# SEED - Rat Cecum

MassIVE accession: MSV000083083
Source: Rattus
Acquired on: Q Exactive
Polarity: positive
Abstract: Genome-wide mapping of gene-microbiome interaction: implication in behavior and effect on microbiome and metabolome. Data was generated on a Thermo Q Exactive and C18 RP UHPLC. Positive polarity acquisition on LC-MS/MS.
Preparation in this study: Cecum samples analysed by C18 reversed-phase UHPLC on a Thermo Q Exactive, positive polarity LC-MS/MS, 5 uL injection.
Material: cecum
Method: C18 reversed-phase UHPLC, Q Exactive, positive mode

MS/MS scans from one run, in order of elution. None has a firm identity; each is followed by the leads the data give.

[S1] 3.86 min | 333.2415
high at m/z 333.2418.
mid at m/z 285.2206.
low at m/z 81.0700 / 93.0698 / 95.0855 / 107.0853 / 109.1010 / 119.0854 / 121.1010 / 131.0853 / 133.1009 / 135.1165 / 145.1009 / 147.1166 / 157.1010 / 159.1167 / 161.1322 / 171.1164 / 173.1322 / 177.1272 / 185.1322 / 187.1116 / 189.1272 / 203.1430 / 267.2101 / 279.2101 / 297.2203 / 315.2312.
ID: Mass differences fit H2O to 315.2312, 2 H2O to 297.2203, 3 H2O to 279.2101. [M+H]+ of C21H32O3; a weak lead is Alfaxalone, CC(=O)C1CCC2C3CCC4CC(O)CCC4(C)C3C(=O)CC12C or something close to it. Likely class: Steroids and steroid derivatives. (p = 0.63).
Ranked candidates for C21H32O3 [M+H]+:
- Alfaxalone, CC(=O)C1CCC2C3CCC4CC(O)CCC4(C)C3C(=O)CC12C: 0.47
- CC(=O)C1CCC2C3CCC4CC(O)CCC4(C)C3C3OC3C12C: 0.06
- something else: 0.47

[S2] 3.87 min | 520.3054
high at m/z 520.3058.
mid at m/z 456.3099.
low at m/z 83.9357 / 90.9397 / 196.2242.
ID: Tentative composition C27H47NNaO5S+. A better scan would help confirm this.

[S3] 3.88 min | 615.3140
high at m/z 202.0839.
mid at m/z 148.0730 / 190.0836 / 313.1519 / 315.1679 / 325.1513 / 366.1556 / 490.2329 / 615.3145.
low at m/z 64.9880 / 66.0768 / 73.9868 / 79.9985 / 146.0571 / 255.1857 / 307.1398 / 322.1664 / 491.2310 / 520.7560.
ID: Tentatively Urobilinogen, CCC1=C(C)C(Cc2[nH]c(Cc3[nH]c(CC4NC(=O)C(C)=C4CC)c(C)c3CCC(=O)O)c(CCC(=O)O)c2C)NC1=O (C33H44N4O6, [M+Na]+). Likely class: Tetrapyrroles and derivatives. (p = 0.69).
Ranked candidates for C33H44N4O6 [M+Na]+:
- Urobilinogen, CCC1=C(C)C(Cc2[nH]c(Cc3[nH]c(CC4NC(=O)C(C)=C4CC)c(C)c3CCC(=O)O)c(CCC(=O)O)c2C)NC1=O: 0.69
- CCC1=C(C)C(Cc2[nH]c(Cc3[nH]c(CC4NC(=O)C(CC)=C4C)c(C)c3CCC(=O)O)c(CCC(=O)O)c2C)NC1=O: 0.08
- something else: 0.23

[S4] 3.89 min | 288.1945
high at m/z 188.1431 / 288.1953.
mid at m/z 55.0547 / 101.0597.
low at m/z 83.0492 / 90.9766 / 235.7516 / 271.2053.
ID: Tentative composition C18H26NO2+. A better scan would help confirm this. (p = 0.74)

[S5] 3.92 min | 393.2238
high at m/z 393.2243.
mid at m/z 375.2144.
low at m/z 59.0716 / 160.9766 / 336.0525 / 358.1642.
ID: Mass differences fit H2O to 375.2144. C20H34NaO6+; most likely C20H34O6 as [M+Na]+. No structure assigned. (p = 0.77).
Ranked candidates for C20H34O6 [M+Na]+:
- 6-keto-PGF1a, CCCCCC(O)C=CC1C(O)CC(O)C1CC(=O)CCCCC(=O)O: 0.27
- Kalmanol, CC1(O)CC2(O)CC(O)C3(O)C(CC(O)C3(C)C)C(C)(O)C3CCC1C32: 0.07
- grayanotoxin III, CC1(O)CC23CC(O)C4(O)C(CC(O)C4(C)C)C(C)(O)C2CCC1C3O: 0.04
- something else: 0.62

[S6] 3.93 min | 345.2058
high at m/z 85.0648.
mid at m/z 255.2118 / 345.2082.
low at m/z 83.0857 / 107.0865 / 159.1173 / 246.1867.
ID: Tentative composition C21H29O4+. (p = 0.86).
Ranked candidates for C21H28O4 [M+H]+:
- Cc1c(C(O)C2CCCCC2)oc2ccc(OCC3CCCO3)cc12: 0.10
- Cc1c(C(O)C2CCCCC2)oc2ccc(OC3CCOCC3)cc12: 0.03
- something else: 0.87

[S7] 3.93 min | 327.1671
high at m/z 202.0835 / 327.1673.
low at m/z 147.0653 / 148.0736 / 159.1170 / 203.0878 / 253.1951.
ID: Tentative composition C17H24N2NaO3+. (p = 0.69)

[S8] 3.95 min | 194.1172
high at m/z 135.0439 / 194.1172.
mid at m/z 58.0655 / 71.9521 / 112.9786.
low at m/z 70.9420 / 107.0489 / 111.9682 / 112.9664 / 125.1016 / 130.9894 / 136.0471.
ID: Mass differences fit C3H9N to 135.0439. C11H16NO2+; most likely C11H16NO2 as [M]+. No structure assigned. (p = 0.81).
Ranked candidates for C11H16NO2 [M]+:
- (4-carboxyphenyl)methyl-trimethylazanium, C[N+](C)(C)Cc1ccc(C(=O)O)cc1: 0.48
- (3-carboxyphenyl)methyl-trimethylazanium, C[N+](C)(C)Cc1cccc(C(=O)O)c1: 0.03
- something else: 0.49

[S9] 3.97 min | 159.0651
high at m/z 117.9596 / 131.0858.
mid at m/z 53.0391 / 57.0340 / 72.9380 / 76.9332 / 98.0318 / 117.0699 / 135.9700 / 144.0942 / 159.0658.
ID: Tentative composition C7H11O4+. A better scan would help confirm this.

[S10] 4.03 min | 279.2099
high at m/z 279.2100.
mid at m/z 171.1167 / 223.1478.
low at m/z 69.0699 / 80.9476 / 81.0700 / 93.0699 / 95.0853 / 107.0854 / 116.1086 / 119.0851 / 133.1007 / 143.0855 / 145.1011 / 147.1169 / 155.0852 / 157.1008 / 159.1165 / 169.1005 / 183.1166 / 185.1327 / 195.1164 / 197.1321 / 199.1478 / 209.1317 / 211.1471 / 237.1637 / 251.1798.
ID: Mass differences fit C2H4 to 251.1798, C3H6 to 237.1637, C4H8 to 223.1478. Tentative composition C21H27+. (p = 0.65)

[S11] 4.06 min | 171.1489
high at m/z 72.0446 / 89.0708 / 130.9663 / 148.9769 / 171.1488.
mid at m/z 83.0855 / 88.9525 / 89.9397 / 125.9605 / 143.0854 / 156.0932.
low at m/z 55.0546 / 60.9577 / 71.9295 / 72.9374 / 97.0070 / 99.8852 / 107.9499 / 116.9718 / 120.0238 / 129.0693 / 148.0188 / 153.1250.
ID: Tentative composition C9H19N2O+.

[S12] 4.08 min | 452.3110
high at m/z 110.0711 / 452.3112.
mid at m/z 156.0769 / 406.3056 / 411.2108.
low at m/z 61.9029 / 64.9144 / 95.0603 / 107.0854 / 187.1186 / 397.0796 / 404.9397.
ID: Mass differences fit CH2O2 to 406.3056. C24H42N3O5+; most likely C24H41N3O5 as [M+H]+. No structure assigned. (p = 0.79).
Ranked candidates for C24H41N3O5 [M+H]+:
- O=C(O)CCCCCCCCCCCCCCCCC(=O)NC(Cc1cnc[nH]1)C(=O)O (in silico): 0.12
- O=C(CCCCCCCC1OC1CCCCCCCCO)NC(Cc1cnc[nH]1)C(=O)O (in silico): 0.07
- something else: 0.81

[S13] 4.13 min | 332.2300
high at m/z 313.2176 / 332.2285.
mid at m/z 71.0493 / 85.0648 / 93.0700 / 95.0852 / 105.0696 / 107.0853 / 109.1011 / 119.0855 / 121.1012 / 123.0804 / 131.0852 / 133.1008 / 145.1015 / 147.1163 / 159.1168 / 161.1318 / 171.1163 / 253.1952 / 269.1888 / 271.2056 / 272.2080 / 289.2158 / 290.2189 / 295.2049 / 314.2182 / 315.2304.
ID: Mass differences fit C2H4O2 to 272.2080. Composition C21H31O3+; not identified further. The selected precursor is its M+1 isotope peak. (p = 0.97)

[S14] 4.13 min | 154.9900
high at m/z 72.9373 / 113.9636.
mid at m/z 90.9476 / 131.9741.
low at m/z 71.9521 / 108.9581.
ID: Reads as inorganic or metal-containing ion. (p = 0.80)

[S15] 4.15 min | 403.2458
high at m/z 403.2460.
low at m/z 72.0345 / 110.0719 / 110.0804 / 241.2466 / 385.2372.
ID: Composition C24H35O5+; not identified further. A better scan would help confirm this.

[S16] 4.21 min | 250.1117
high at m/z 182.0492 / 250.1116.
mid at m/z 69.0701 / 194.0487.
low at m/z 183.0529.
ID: Mass differences fit C4H8 to 194.0487, C5H8 to 182.0492. Tentatively N-(3-methylbut-2-enyl)-2-methylsulfanyl-7H-purin-6-amine, CSc1nc(NCC=C(C)C)c2[nH]cnc2n1 (C11H15N5S, [M+H]+). (p = 0.62).
Ranked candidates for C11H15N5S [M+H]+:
- N-(3-methylbut-2-enyl)-2-methylsulfanyl-7H-purin-6-amine, CSc1nc(NCC=C(C)C)c2[nH]cnc2n1: 0.62
- something else: 0.38

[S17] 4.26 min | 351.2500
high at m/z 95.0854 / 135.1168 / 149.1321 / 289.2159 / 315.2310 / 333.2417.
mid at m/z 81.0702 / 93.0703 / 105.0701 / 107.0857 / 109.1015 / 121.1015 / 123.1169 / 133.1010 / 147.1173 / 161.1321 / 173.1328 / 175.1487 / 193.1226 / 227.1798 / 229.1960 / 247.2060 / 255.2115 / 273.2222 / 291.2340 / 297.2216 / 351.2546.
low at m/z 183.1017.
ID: Tentative composition C21H35O4+. (p = 0.80)

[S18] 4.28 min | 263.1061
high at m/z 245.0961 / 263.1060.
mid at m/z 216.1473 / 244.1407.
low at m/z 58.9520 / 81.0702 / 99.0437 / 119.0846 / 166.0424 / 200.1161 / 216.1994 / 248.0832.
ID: Mass differences fit H2O to 245.0961. Tentative composition C18H15O2+.

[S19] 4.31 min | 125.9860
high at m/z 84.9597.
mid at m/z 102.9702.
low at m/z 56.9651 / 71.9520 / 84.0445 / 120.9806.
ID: Reads as calcium adduct ion (CaC3H4NO2+). (p = 0.65)
